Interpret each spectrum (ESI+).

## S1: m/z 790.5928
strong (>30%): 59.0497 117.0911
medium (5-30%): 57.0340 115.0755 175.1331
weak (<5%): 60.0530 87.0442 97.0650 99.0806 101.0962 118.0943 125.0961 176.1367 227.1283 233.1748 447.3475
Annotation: Likely CC(O)COC(C)COC(C)COC(C)COC(C)COC(C)COC(C)COC(C)COC(C)COC(C)COC(C)COC(C)COC(C)CO (C39H80O14, [M+NH4]+). Estimated probability 0.77. RT = 4.1 min.
Annotated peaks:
m/z 57.0340 C3H5O+
m/z 59.0497 C3H7O+
m/z 115.0755 C6H11O2+
m/z 117.0911 C6H13O2+
m/z 175.1331 C9H19O3+
Ranked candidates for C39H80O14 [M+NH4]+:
CC(O)COC(C)COC(C)COC(C)COC(C)COC(C)COC(C)COC(C)COC(C)COC(C)COC(C)COC(C)COC(C)CO, p=77%
something else, p=23%

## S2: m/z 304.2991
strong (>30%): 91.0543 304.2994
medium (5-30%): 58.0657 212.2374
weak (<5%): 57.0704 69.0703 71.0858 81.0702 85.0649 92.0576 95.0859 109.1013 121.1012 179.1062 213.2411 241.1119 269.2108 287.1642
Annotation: Tentatively Benzododecinium, CCCCCCCCCCCC[N+](C)(C)Cc1ccccc1 or a related isomer (C21H38N, [M]+). Class: Benzene and substituted derivatives. Estimated probability 0.54. RT = 4.1 min.
Annotated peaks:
m/z 58.0657 C3H8N+
m/z 91.0543 C7H7+
m/z 212.2374 C14H30N+ (loss of C7H8)
m/z 304.2994 precursor
Ranked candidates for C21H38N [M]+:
Benzododecinium, CCCCCCCCCCCC[N+](C)(C)Cc1ccccc1, p=54%
something else, p=46%

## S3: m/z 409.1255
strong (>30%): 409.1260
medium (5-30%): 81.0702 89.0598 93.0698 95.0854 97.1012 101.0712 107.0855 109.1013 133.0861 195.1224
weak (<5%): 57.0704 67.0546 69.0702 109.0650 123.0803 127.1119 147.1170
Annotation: C21H22NaO7+; most likely C21H22O7 as [M+Na]+. No structure assigned. Estimated probability 0.75. RT = 4.1 min.
Annotated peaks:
m/z 57.0704 C4H9+
m/z 67.0546 C5H7+
m/z 69.0702 C5H9+
m/z 81.0702 C6H9+
m/z 89.0598 C4H9O2+
m/z 93.0698 C7H9+
m/z 95.0854 C7H11+
m/z 97.1012 C7H13+
m/z 107.0855 C8H11+
m/z 109.0650 C7H9O+
m/z 109.1013 C8H13+
m/z 123.0803 C8H11O+
m/z 127.1119 C8H15O+
m/z 133.0861 C6H13O3+
m/z 147.1170 C11H15+
m/z 409.1260 precursor

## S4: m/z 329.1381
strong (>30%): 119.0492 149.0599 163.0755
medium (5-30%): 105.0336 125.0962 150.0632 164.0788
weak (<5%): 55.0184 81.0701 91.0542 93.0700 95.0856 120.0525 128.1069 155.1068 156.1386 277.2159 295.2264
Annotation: Tentatively 2-(2-benzoyloxyethoxy)ethyl 4-methylbenzoate, Cc1ccc(C(=O)OCCOCCOC(=O)c2ccccc2)cc1 (C19H20O5, [M+H]+). Estimated probability 0.60. RT = 4.1 min.
Annotated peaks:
m/z 105.0336 C7H5O+
m/z 119.0492 C8H7O+
m/z 125.0962 C8H13O+
m/z 149.0599 C9H9O2+ (loss of C10H12O3)
m/z 163.0755 C10H11O2+ (loss of C9H10O3)
Ranked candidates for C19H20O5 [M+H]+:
2-(2-benzoyloxyethoxy)ethyl 4-methylbenzoate, Cc1ccc(C(=O)OCCOCCOC(=O)c2ccccc2)cc1, p=60%
something else, p=40%

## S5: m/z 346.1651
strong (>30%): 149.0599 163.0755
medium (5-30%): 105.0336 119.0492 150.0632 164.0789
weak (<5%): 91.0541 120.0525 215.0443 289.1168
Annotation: Tentatively 2-(2-benzoyloxyethoxy)ethyl 4-methylbenzoate, Cc1ccc(C(=O)OCCOCCOC(=O)c2ccccc2)cc1 or a related isomer (C19H20O5, [M+NH4]+). Class: Benzene and substituted derivatives. Estimated probability 0.51. RT = 4.1 min.
Annotated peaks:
m/z 105.0336 C7H5O+
m/z 119.0492 C8H7O+
m/z 149.0599 C9H9O2+ (loss of C10H15NO3)
m/z 163.0755 C10H11O2+ (loss of C9H13NO3)
Ranked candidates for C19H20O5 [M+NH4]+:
2-(2-benzoyloxyethoxy)ethyl 4-methylbenzoate, Cc1ccc(C(=O)OCCOCCOC(=O)c2ccccc2)cc1, p=39%
Cc1cccc(C(=O)OCCOCCOC(=O)c2ccccc2)c1 (in silico), p=4%
something else, p=57%

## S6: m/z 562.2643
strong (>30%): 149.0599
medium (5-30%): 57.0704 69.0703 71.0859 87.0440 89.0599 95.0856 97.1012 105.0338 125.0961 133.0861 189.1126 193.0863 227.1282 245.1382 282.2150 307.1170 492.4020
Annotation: Ion formula probably C29H40NO10+. Estimated probability 0.57. RT = 4.1 min.
Annotated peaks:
m/z 57.0704 C4H9+
m/z 69.0703 C5H9+
m/z 71.0859 C5H11+
m/z 87.0440 C4H7O2+
m/z 89.0599 C4H9O2+
m/z 95.0856 C7H11+
m/z 97.1012 C7H13+
m/z 105.0338 C7H5O+
m/z 125.0961 C8H13O+
m/z 133.0861 C6H13O3+
m/z 149.0599 C9H9O2+
m/z 189.1126 C9H17O4+
m/z 193.0863 C11H13O3+
m/z 227.1282 C12H19O4+
m/z 245.1382 C12H21O5+
m/z 307.1170 C16H19O6+

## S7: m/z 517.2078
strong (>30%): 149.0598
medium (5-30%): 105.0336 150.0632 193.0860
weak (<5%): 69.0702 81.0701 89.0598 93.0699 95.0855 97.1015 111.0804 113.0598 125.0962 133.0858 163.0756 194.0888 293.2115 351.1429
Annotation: Ion formula probably C27H33O10+. Class: Benzene and substituted derivatives. Estimated probability 0.90. RT = 4.1 min.
Annotated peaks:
m/z 105.0336 C7H5O+
m/z 113.0598 C6H9O2+
m/z 149.0598 C9H9O2+
m/z 193.0860 C11H13O3+

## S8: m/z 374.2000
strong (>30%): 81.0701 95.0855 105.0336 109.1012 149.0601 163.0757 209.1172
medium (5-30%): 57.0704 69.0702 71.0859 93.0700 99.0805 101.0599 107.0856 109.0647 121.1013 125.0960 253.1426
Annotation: Formula candidates: C18H32NO5S+, score 0.55. If right, neutral C18H31NO5S, [M+H]+. Under C18H32NO5S+: fragments: 253.1426 C14H21O4+, 209.1172 C12H17O3+, 163.0757 C10H11O2+, 149.0601 C9H9O2+, 125.0960 C8H13O+, 121.1013 C9H13+, 109.1012 C8H13+, 109.0647 C7H9O+, 107.0856 C8H11+, 105.0336 C7H5O+, 101.0599 C5H9O2+, 99.0805 C6H11O+, 95.0855 C7H11+, 93.0700 C7H9+, 81.0701 C6H9+, 71.0859 C5H11+, 69.0702 C5H9+, 57.0704 C4H9+. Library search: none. RT = 4.1 min

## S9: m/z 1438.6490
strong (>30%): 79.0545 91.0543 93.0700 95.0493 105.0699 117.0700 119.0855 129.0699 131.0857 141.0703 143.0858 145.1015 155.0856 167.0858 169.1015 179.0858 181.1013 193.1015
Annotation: Fragments with one fitting formula: 169.1015 C13H13+, 155.0856 C12H11+, 145.1015 C11H13+, 143.0858 C11H11+, 141.0703 C11H9+, 131.0857 C10H11+, 129.0699 C10H9+, 119.0855 C9H11+, 117.0700 C9H9+, 105.0699 C8H9+, 93.0700 C7H9+, 91.0543 C7H7+, 79.0545 C6H7+. Commonly read as 91.0543 (benzyl or tropylium), though other structures fit. No formula scored well. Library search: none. RT = 4.1 min

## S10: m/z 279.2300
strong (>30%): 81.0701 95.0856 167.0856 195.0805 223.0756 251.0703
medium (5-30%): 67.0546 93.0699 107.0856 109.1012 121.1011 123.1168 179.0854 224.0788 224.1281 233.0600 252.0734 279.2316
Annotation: Composition C18H31O2+; not identified further. A better scan would help confirm this. Much of the strong signal is not assigned to this ion. RT = 4.1 min

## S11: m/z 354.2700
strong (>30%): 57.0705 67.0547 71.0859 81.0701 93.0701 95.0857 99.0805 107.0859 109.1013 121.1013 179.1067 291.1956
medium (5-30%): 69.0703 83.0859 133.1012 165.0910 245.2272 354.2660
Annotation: Ion formula probably C21H37O4+. What was isolated is the M+1 isotope of that ion. Estimated probability 0.86. RT = 4.1 min

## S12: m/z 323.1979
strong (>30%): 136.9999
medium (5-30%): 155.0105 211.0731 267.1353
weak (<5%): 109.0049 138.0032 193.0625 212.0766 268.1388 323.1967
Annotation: Likely butyl 3-dibutoxyphosphorylpropanoate, CCCCOC(=O)CCP(=O)(OCCCC)OCCCC (C15H31O5P, [M+H]+). Estimated probability 0.73. RT = 4.1 min.
Annotated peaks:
m/z 136.9999 C3H6O4P+ (loss of C12H26O)
m/z 155.0105 C3H8O5P+ (loss of C12H24)
m/z 193.0625 C7H14O4P+ (loss of C8H18O)
m/z 211.0731 C7H16O5P+ (loss of C8H16)
m/z 267.1353 C11H24O5P+ (loss of C4H8)
m/z 323.1967 precursor
Ranked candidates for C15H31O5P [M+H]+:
butyl 3-dibutoxyphosphorylpropanoate, CCCCOC(=O)CCP(=O)(OCCCC)OCCCC, p=73%
something else, p=27%

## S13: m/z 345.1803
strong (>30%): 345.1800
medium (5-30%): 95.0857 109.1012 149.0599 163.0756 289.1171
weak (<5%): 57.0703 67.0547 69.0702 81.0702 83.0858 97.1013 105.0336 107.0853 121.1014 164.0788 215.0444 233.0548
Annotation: Ion formula probably C19H25N2O4+. The call may need more than this one scan. Estimated probability 0.54. RT = 4.1 min.
Annotated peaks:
m/z 57.0703 C4H9+
m/z 67.0547 C5H7+
m/z 69.0702 C5H9+
m/z 81.0702 C6H9+
m/z 83.0858 C6H11+
m/z 95.0857 C7H11+
m/z 97.1013 C7H13+
m/z 105.0336 C7H5O+
m/z 107.0853 C8H11+
m/z 109.1012 C8H13+
m/z 121.1014 C9H13+
m/z 149.0599 C9H9O2+ (loss of C10H16N2O2)
m/z 163.0756 C10H11O2+ (loss of C9H14N2O2)
m/z 215.0444 C11H7N2O3+ (loss of C8H18O)
m/z 233.0548 C11H9N2O4+ (loss of C8H16)
m/z 289.1171 C15H17N2O4+ (loss of C4H8)
m/z 345.1800 precursor

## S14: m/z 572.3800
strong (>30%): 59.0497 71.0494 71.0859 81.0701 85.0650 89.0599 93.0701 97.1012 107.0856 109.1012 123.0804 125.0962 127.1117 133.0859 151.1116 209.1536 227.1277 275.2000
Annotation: Ion formula probably C30H54NO9+. Another ion of the same compound would help confirm this. Estimated probability 0.61. RT = 4.1 min.
Annotated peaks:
m/z 59.0497 C3H7O+
m/z 71.0494 C4H7O+
m/z 71.0859 C5H11+
m/z 81.0701 C6H9+
m/z 85.0650 C5H9O+
m/z 89.0599 C4H9O2+
m/z 93.0701 C7H9+
m/z 97.1012 C7H13+
m/z 107.0856 C8H11+
m/z 109.1012 C8H13+
m/z 123.0804 C8H11O+
m/z 125.0962 C8H13O+
m/z 127.1117 C8H15O+
m/z 133.0859 C6H13O3+
m/z 151.1116 C10H15O+
m/z 209.1536 C13H21O2+
m/z 227.1277 C12H19O4+
m/z 275.2000 C18H27O2+

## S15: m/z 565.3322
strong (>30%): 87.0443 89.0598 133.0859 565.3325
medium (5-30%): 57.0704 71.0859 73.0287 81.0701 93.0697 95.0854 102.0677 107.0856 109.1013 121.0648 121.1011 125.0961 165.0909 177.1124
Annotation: Ion formula probably C29H50NaO9+. Another ion of the same compound would help confirm this. Estimated probability 0.66. RT = 4.1 min.
Annotated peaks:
m/z 57.0704 C4H9+
m/z 71.0859 C5H11+
m/z 73.0287 C3H5O2+
m/z 81.0701 C6H9+
m/z 87.0443 C4H7O2+
m/z 89.0598 C4H9O2+
m/z 93.0697 C7H9+
m/z 95.0854 C7H11+
m/z 107.0856 C8H11+
m/z 109.1013 C8H13+
m/z 121.0648 C8H9O+
m/z 121.1011 C9H13+
m/z 125.0961 C8H13O+
m/z 133.0859 C6H13O3+
m/z 165.0909 C10H13O2+
m/z 177.1124 C8H17O4+
m/z 565.3325 precursor

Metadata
Sample origin: Homo sapiens
Mass spectrometer: Q Exactive
Time: day 5
Method: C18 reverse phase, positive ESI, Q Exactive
Material: arm skin swab
Extract: ethanol-water (9:1)
MassIVE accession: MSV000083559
